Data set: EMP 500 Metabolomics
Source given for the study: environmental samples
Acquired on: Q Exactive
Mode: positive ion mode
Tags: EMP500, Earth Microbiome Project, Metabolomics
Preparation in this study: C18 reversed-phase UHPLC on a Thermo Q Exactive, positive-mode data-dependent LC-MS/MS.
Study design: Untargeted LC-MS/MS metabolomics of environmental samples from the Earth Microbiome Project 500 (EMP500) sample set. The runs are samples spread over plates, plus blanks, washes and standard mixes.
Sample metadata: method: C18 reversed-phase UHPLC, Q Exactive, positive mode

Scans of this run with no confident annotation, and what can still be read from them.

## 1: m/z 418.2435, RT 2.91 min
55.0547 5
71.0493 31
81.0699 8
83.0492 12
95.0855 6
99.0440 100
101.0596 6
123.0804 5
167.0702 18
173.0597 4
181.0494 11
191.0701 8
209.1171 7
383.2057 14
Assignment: C20H36NO8+; most likely C20H32O8 as [M+NH4]+. No structure assigned.
Peaks: 383.2057 C20H31O7+ loss of H2O + NH3; 209.1171 C12H17O3+; 191.0701 C11H11O3+; 181.0494 C9H9O4+; 173.0597 C11H9O2+; 167.0702 C9H11O3+; 123.0804 C8H11O+; 101.0596 C5H9O2+; 99.0440 C5H7O2+; 95.0855 C7H11+; 83.0492 C5H7O+; 81.0699 C6H9+; 71.0493 C4H7O+; 55.0547 C4H7+

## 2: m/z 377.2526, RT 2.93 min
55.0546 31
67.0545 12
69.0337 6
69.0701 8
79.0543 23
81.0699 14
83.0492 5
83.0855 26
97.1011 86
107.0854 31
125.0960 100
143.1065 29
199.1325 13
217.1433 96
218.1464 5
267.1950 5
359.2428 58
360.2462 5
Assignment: Best ion formula, uncertain: C19H37O7+.
Peaks: 359.2428 C19H35O6+ loss of H2O; 267.1950 C16H27O3+ loss of C3H10O4; 217.1433 C11H21O4+ loss of C8H16O3; 199.1325 C11H19O3+ loss of C8H18O4; 143.1065 C8H15O2+; 125.0960 C8H13O+; 107.0854 C8H11+; 97.1011 C7H13+; 83.0855 C6H11+; 83.0492 C5H7O+; 81.0699 C6H9+; 79.0543 C6H7+; 69.0701 C5H9+; 69.0337 C4H5O+; 67.0545 C5H7+; 55.0546 C4H7+

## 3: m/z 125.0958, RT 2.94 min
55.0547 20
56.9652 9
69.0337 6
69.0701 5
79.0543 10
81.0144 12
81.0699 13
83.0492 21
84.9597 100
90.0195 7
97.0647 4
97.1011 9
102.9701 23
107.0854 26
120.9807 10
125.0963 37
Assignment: Best ion formula, uncertain: C8H13O+. Possibly formed in the source.

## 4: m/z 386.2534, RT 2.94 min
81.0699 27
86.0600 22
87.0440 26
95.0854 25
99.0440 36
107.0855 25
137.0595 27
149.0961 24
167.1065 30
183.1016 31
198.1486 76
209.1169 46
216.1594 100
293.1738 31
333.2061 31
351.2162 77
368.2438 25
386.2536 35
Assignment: The ion is C20H36NO6+. A better scan would help confirm this.
Peaks: 386.2536 precursor; 368.2438 C20H34NO5+ loss of H2O; 351.2162 C20H31O5+ loss of H2O + NH3; 333.2061 C20H29O4+ loss of 2 H2O + NH3; 293.1738 C17H25O4+ loss of C3H11NO2; 216.1594 C11H22NO3+ loss of C9H14O3; 209.1169 C12H17O3+ loss of C8H19NO3; 198.1486 C11H20NO2+ loss of C9H16O4; 183.1016 C10H15O3+; 167.1065 C10H15O2+; 149.0961 C10H13O+; 137.0595 C8H9O2+; 107.0855 C8H11+; 99.0440 C5H7O2+; 95.0854 C7H11+; 87.0440 C4H7O2+; 81.0699 C6H9+

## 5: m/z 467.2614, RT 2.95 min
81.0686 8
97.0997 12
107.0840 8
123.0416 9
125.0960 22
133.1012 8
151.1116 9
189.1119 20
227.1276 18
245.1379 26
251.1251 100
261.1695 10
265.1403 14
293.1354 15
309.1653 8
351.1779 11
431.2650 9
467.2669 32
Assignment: Best ion formula, uncertain: C23H40NaO8+. This spectrum alone may not be enough to confirm it.
Peaks: 431.2650 C22H39O8+ loss of CHNa; 351.1779 C17H28NaO6+ loss of C6H12O2; 293.1354 C14H22NaO5+ loss of C9H18O3; 265.1403 C13H22NaO4+; 261.1695 C13H25O5+; 251.1251 C12H20NaO4+; 245.1379 C12H21O5+; 227.1276 C12H19O4+; 189.1119 C9H17O4+; 151.1116 C10H15O+; 133.1012 C10H13+; 125.0960 C8H13O+; 123.0416 C5H8NaO2+

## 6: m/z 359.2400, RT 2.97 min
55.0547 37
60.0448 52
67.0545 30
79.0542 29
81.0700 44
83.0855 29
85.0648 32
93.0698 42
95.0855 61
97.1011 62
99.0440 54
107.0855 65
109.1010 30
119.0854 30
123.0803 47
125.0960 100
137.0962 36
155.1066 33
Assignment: Best ion formula, uncertain: C19H35O6+.
Peaks: 155.1066 C9H15O2+; 137.0962 C9H13O+; 125.0960 C8H13O+; 123.0803 C8H11O+; 119.0854 C9H11+; 109.1010 C8H13+; 107.0855 C8H11+; 99.0440 C5H7O2+; 97.1011 C7H13+; 95.0855 C7H11+; 93.0698 C7H9+; 85.0648 C5H9O+; 83.0855 C6H11+; 81.0700 C6H9+; 79.0542 C6H7+; 67.0545 C5H7+; 55.0547 C4H7+

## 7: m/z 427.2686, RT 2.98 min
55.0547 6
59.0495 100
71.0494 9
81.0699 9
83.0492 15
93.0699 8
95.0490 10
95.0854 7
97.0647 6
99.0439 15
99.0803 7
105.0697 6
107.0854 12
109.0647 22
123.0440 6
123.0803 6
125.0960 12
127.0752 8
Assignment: Ranked ion formulas (unconfirmed): C23H39O7+ 0.85. Assuming C23H39O7+: assigned ions: 127.0752 C7H11O2+, 125.0960 C8H13O+, 123.0803 C8H11O+, 123.0440 C7H7O2+, 109.0647 C7H9O+, 107.0854 C8H11+, 105.0697 C8H9+, 99.0803 C6H11O+, 99.0439 C5H7O2+, 97.0647 C6H9O+, 95.0854 C7H11+, 95.0490 C6H7O+, 93.0699 C7H9+, 83.0492 C5H7O+, 81.0699 C6H9+, 71.0494 C4H7O+, 59.0495 C3H7O+, 55.0547 C4H7+. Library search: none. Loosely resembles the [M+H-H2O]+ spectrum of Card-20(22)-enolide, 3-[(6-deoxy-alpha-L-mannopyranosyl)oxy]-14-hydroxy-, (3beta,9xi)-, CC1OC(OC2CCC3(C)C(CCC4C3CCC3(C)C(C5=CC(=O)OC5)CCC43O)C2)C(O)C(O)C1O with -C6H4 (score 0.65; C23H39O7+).

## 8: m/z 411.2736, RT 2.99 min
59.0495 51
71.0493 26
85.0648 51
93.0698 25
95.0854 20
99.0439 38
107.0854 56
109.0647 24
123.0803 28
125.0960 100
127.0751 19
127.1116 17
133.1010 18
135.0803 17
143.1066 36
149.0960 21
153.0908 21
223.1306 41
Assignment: C23H39O6+; most likely C23H38O6 as [M+H]+. No structure assigned.
Peaks: 153.0908 C9H13O2+; 149.0960 C10H13O+; 143.1066 C8H15O2+; 135.0803 C9H11O+; 133.1010 C10H13+; 127.1116 C8H15O+; 127.0751 C7H11O2+; 125.0960 C8H13O+; 123.0803 C8H11O+; 109.0647 C7H9O+; 107.0854 C8H11+; 99.0439 C5H7O2+; 95.0854 C7H11+; 93.0698 C7H9+; 85.0648 C5H9O+; 71.0493 C4H7O+; 59.0495 C3H7O+

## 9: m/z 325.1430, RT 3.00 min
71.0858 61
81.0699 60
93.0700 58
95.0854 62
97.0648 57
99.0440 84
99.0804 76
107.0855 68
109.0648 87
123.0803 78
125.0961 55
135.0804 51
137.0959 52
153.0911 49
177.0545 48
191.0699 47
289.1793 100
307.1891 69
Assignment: Best ion formula, uncertain: C20H21O4+. A better scan would help confirm this.
Peaks: 191.0699 C11H11O3+ loss of C9H10O; 177.0545 C10H9O3+ loss of C10H12O; 153.0911 C9H13O2+ loss of C11H8O2; 137.0959 C9H13O+ loss of C11H8O3; 135.0804 C9H11O+ loss of C11H10O3; 125.0961 C8H13O+; 123.0803 C8H11O+; 109.0648 C7H9O+; 107.0855 C8H11+; 99.0804 C6H11O+; 99.0440 C5H7O2+; 97.0648 C6H9O+; 95.0854 C7H11+; 93.0700 C7H9+; 81.0699 C6H9+; 71.0858 C5H11+

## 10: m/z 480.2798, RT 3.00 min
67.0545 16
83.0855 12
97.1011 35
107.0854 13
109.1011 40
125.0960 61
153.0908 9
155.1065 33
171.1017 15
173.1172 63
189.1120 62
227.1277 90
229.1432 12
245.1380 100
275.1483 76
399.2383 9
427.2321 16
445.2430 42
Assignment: Best ion formula, uncertain: C22H42NO10+.
Peaks: 445.2430 C22H37O9+ loss of H2O + NH3; 427.2321 C22H35O8+ loss of 2 H2O + NH3; 399.2383 C21H35O7+ loss of CH7NO3; 275.1483 C13H23O6+; 245.1380 C12H21O5+; 229.1432 C12H21O4+; 227.1277 C12H19O4+; 189.1120 C9H17O4+; 173.1172 C9H17O3+; 171.1017 C9H15O3+; 155.1065 C9H15O2+; 153.0908 C9H13O2+; 125.0960 C8H13O+; 109.1011 C8H13+; 107.0854 C8H11+; 97.1011 C7H13+; 83.0855 C6H11+; 67.0545 C5H7+

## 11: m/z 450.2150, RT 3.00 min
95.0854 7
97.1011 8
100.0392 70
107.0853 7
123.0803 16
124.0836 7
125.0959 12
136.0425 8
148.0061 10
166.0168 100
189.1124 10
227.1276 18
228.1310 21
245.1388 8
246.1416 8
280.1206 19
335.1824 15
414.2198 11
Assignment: Fragments with one fitting formula: 125.0959 C8H13O+, 123.0803 C8H11O+, 107.0853 C8H11+, 100.0392 C4H6NO2+, 97.1011 C7H13+, 95.0854 C7H11+. No formula scored well. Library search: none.

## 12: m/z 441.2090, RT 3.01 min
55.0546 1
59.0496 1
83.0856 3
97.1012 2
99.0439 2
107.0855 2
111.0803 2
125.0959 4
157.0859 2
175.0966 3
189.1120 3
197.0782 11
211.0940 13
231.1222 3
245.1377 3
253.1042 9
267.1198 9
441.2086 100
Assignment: Best ion formula, uncertain: C20H34NaO9+.
Peaks: 441.2086 precursor; 267.1198 C12H20NaO5+ loss of C8H14O4; 253.1042 C11H18NaO5+ loss of C9H16O4; 245.1377 C12H21O5+ loss of C8H13NaO4; 231.1222 C11H19O5+; 211.0940 C9H16NaO4+; 197.0782 C8H14NaO4+; 189.1120 C9H17O4+; 175.0966 C8H15O4+; 157.0859 C8H13O3+; 125.0959 C8H13O+; 111.0803 C7H11O+; 107.0855 C8H11+; 99.0439 C5H7O2+; 97.1012 C7H13+; 83.0856 C6H11+; 59.0496 C3H7O+; 55.0546 C4H7+

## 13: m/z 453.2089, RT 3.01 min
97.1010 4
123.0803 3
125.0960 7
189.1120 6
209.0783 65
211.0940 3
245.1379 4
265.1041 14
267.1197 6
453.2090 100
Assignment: C21H34NaO9+; most likely C21H34O9 as [M+Na]+. No structure assigned.
Peaks: 453.2090 precursor; 267.1197 C12H20NaO5+ loss of C9H14O4; 265.1041 C12H18NaO5+ loss of C9H16O4; 245.1379 C12H21O5+; 211.0940 C9H16NaO4+; 209.0783 C9H14NaO4+; 189.1120 C9H17O4+; 125.0960 C8H13O+; 123.0803 C8H11O+; 97.1010 C7H13+

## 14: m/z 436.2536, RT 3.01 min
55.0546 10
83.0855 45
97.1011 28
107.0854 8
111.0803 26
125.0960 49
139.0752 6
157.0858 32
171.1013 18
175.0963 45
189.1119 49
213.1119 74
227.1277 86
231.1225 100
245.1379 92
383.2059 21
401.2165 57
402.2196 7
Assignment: Best ion formula, uncertain: C20H38NO9+.
Peaks: 401.2165 C20H33O8+ loss of H2O + NH3; 383.2059 C20H31O7+ loss of 2 H2O + NH3; 245.1379 C12H21O5+ loss of C8H17NO4; 231.1225 C11H19O5+; 227.1277 C12H19O4+; 213.1119 C11H17O4+; 189.1119 C9H17O4+; 175.0963 C8H15O4+; 171.1013 C9H15O3+; 157.0858 C8H13O3+; 139.0752 C8H11O2+; 125.0960 C8H13O+; 111.0803 C7H11O+; 107.0854 C8H11+; 97.1011 C7H13+; 83.0855 C6H11+; 55.0546 C4H7+

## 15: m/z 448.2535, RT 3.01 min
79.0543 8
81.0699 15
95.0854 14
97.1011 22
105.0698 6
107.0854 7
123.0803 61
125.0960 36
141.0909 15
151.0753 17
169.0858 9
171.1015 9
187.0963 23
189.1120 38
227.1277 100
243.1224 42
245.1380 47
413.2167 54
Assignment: Best ion formula, uncertain: C21H38NO9+.
Peaks: 413.2167 C21H33O8+ loss of H2O + NH3; 245.1380 C12H21O5+; 243.1224 C12H19O5+; 227.1277 C12H19O4+; 189.1120 C9H17O4+; 187.0963 C9H15O4+; 171.1015 C9H15O3+; 169.0858 C9H13O3+; 151.0753 C9H11O2+; 141.0909 C8H13O2+; 125.0960 C8H13O+; 123.0803 C8H11O+; 107.0854 C8H11+; 105.0698 C8H9+; 97.1011 C7H13+; 95.0854 C7H11+; 81.0699 C6H9+; 79.0543 C6H7+

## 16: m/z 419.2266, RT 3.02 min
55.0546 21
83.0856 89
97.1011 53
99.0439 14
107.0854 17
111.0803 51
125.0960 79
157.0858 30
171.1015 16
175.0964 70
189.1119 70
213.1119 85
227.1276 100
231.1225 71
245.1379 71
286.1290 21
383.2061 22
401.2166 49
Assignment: Best ion formula, uncertain: C20H35O9+.
Peaks: 401.2166 C20H33O8+ loss of H2O; 383.2061 C20H31O7+ loss of 2 H2O; 245.1379 C12H21O5+ loss of C8H14O4; 231.1225 C11H19O5+ loss of C9H16O4; 227.1276 C12H19O4+ loss of C8H16O5; 213.1119 C11H17O4+; 189.1119 C9H17O4+; 175.0964 C8H15O4+; 171.1015 C9H15O3+; 157.0858 C8H13O3+; 125.0960 C8H13O+; 111.0803 C7H11O+; 107.0854 C8H11+; 99.0439 C5H7O2+; 97.1011 C7H13+; 83.0856 C6H11+; 55.0546 C4H7+

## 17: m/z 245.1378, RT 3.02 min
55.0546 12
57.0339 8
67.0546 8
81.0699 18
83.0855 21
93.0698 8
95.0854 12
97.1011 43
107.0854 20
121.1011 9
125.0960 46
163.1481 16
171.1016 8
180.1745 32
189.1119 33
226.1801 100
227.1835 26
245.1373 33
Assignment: Best ion formula, uncertain: C12H21O5+.
Peaks: 245.1373 precursor; 189.1119 C9H17O4+ loss of C3H4O; 171.1016 C9H15O3+ loss of C3H6O2; 125.0960 C8H13O+ loss of C4H8O4; 121.1011 C9H13+ loss of C3H8O5; 107.0854 C8H11+ loss of C4H10O5; 97.1011 C7H13+ loss of C5H8O5; 95.0854 C7H11+ loss of C5H10O5; 93.0698 C7H9+ loss of C5H12O5; 83.0855 C6H11+ loss of C6H10O5; 81.0699 C6H9+ loss of C6H12O5; 67.0546 C5H7+ loss of C7H14O5; 57.0339 C3H5O+ loss of C9H16O4; 55.0546 C4H7+ loss of C8H14O5

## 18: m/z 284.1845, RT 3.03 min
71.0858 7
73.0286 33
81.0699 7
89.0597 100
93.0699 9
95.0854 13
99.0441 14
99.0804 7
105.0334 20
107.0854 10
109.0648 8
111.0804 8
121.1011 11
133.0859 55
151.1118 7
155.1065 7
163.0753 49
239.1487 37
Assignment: Best ion formula, uncertain: C15H26NO4+. A better scan would help confirm this.
Peaks: 155.1065 C9H15O2+ loss of C6H11NO2; 151.1118 C10H15O+ loss of C5H11NO3; 121.1011 C9H13+ loss of C6H13NO4; 111.0804 C7H11O+ loss of C8H15NO3; 109.0648 C7H9O+ loss of C8H17NO3; 107.0854 C8H11+ loss of C7H15NO4; 105.0334 C7H5O+ loss of C8H21NO3; 99.0804 C6H11O+ loss of C9H15NO3; 99.0441 C5H7O2+ loss of C10H19NO2; 95.0854 C7H11+ loss of C8H15NO4; 93.0699 C7H9+ loss of C8H17NO4; 81.0699 C6H9+; 73.0286 C3H5O2+; 71.0858 C5H11+

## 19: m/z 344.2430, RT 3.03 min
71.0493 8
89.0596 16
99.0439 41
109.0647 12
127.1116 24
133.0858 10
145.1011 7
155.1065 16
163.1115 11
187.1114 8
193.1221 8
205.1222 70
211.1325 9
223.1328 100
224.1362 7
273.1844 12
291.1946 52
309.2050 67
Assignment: C18H34NO5+; most likely C18H30O5 as [M+NH4]+. No structure assigned.
Peaks: 309.2050 C18H29O4+ loss of H2O + NH3; 291.1946 C18H27O3+ loss of 2 H2O + NH3; 273.1844 C18H25O2+ loss of H9NO3; 211.1325 C12H19O3+ loss of C6H15NO2; 187.1114 C13H15O+ loss of C5H19NO4; 163.1115 C11H15O+ loss of C7H19NO4; 155.1065 C9H15O2+ loss of C9H19NO3; 145.1011 C11H13+ loss of C7H21NO5; 127.1116 C8H15O+; 109.0647 C7H9O+; 99.0439 C5H7O2+; 71.0493 C4H7O+

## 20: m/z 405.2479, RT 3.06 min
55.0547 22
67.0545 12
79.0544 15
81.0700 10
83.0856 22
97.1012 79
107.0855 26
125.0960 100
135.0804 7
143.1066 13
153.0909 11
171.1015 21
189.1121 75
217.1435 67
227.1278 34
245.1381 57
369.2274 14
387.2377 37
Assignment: Best ion formula, uncertain: C20H37O8+.
Peaks: 387.2377 C20H35O7+ loss of H2O; 369.2274 C20H33O6+ loss of 2 H2O; 245.1381 C12H21O5+ loss of C8H16O3; 227.1278 C12H19O4+ loss of C8H18O4; 217.1435 C11H21O4+ loss of C9H16O4; 189.1121 C9H17O4+; 171.1015 C9H15O3+; 153.0909 C9H13O2+; 143.1066 C8H15O2+; 135.0804 C9H11O+; 125.0960 C8H13O+; 107.0855 C8H11+; 97.1012 C7H13+; 83.0856 C6H11+; 81.0700 C6H9+; 79.0544 C6H7+; 67.0545 C5H7+; 55.0547 C4H7+

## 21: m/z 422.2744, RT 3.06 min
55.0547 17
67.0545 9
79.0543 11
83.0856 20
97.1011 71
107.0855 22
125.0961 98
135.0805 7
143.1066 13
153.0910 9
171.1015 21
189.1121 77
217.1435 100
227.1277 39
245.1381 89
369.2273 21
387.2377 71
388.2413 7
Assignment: Best ion formula, uncertain: C20H40NO8+.
Peaks: 387.2377 C20H35O7+ loss of H2O + NH3; 369.2273 C20H33O6+ loss of 2 H2O + NH3; 245.1381 C12H21O5+ loss of C8H19NO3; 227.1277 C12H19O4+ loss of C8H21NO4; 217.1435 C11H21O4+; 189.1121 C9H17O4+; 171.1015 C9H15O3+; 153.0910 C9H13O2+; 143.1066 C8H15O2+; 135.0805 C9H11O+; 125.0961 C8H13O+; 107.0855 C8H11+; 97.1011 C7H13+; 83.0856 C6H11+; 79.0543 C6H7+; 67.0545 C5H7+; 55.0547 C4H7+

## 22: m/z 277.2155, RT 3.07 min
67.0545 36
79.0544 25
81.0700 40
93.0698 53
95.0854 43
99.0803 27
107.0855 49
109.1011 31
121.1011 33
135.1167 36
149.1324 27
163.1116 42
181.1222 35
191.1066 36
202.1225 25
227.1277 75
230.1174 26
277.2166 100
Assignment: The ion is C18H29O2+.
Peaks: 277.2166 precursor; 191.1066 C12H15O2+ loss of C6H14; 181.1222 C11H17O2+ loss of C7H12; 163.1116 C11H15O+ loss of C7H14O; 149.1324 C11H17+ loss of C7H12O2; 135.1167 C10H15+ loss of C8H14O2; 121.1011 C9H13+ loss of C9H16O2; 109.1011 C8H13+ loss of C10H16O2; 107.0855 C8H11+ loss of C10H18O2; 99.0803 C6H11O+ loss of C12H18O; 95.0854 C7H11+ loss of C11H18O2; 93.0698 C7H9+ loss of C11H20O2; 81.0700 C6H9+ loss of C12H20O2; 79.0544 C6H7+ loss of C12H22O2; 67.0545 C5H7+

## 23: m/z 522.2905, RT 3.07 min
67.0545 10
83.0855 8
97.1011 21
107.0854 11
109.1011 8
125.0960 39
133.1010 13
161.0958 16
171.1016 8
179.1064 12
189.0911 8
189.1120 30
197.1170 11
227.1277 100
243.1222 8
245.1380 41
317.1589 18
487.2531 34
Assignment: Best ion formula, uncertain: C24H44NO11+.
Peaks: 487.2531 C24H39O10+ loss of H2O + NH3; 317.1589 C15H25O7+; 245.1380 C12H21O5+; 243.1222 C12H19O5+; 227.1277 C12H19O4+; 197.1170 C11H17O3+; 189.1120 C9H17O4+; 189.0911 C12H13O2+; 179.1064 C11H15O2+; 171.1016 C9H15O3+; 161.0958 C11H13O+; 133.1010 C10H13+; 125.0960 C8H13O+; 109.1011 C8H13+; 107.0854 C8H11+; 97.1011 C7H13+; 83.0855 C6H11+; 67.0545 C5H7+

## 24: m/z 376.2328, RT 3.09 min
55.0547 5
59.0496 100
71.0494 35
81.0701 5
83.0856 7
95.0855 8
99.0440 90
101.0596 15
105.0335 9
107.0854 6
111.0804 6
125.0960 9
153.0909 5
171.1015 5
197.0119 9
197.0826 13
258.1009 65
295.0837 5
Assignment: C18H34NO7+; most likely C18H30O7 as [M+NH4]+. No structure assigned. A better scan would help confirm this.
Peaks: 197.0826 C13H11NO+•; 171.1015 C9H15O3+; 153.0909 C9H13O2+; 125.0960 C8H13O+; 111.0804 C7H11O+; 107.0854 C8H11+; 105.0335 C7H5O+; 101.0596 C5H9O2+; 99.0440 C5H7O2+; 95.0855 C7H11+; 83.0856 C6H11+; 81.0701 C6H9+; 71.0494 C4H7O+; 59.0496 C3H7O+; 55.0547 C4H7+

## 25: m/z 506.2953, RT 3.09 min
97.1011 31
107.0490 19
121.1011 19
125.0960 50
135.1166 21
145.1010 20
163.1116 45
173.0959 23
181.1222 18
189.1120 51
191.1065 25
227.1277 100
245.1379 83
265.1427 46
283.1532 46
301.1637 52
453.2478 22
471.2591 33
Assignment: Best ion formula, uncertain: C24H44NO10+.
Peaks: 471.2591 C24H39O9+ loss of H2O + NH3; 453.2478 C24H37O8+ loss of 2 H2O + NH3; 301.1637 C15H25O6+; 283.1532 C15H23O5+; 265.1427 C15H21O4+; 245.1379 C12H21O5+; 227.1277 C12H19O4+; 191.1065 C12H15O2+; 189.1120 C9H17O4+; 181.1222 C11H17O2+; 173.0959 C12H13O+; 163.1116 C11H15O+; 145.1010 C11H13+; 135.1166 C10H15+; 125.0960 C8H13O+; 121.1011 C9H13+; 107.0490 C7H7O+; 97.1011 C7H13+
